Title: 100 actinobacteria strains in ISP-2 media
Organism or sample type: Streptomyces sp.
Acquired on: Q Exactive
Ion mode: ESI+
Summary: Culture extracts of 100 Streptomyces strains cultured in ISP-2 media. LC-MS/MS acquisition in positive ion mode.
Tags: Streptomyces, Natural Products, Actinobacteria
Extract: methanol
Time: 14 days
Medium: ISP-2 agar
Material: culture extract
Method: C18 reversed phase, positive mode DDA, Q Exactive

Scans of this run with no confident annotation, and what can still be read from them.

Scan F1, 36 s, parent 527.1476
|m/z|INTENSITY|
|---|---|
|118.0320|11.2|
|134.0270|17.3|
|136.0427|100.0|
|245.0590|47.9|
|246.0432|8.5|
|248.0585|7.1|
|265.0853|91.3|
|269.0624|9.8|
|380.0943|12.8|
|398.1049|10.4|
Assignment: Neutral losses: C5H7NO3 to 398.1049. Candidate ion formulas, none certain: C26H27N2O8S+, score 0.27. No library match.

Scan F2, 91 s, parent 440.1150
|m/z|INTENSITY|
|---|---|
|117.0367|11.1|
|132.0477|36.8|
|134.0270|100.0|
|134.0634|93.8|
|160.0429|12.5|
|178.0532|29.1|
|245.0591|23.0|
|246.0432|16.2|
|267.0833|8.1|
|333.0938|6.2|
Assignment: Candidate ion formulas, none certain: C23H22NO6S+, score 0.33. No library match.

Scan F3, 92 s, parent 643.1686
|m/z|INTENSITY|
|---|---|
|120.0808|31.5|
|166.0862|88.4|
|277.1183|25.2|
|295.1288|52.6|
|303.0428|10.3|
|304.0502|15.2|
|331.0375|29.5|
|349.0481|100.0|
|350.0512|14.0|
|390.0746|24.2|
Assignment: Low-mass fragments fit 120.0808 C8H10N+. No confident formula. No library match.
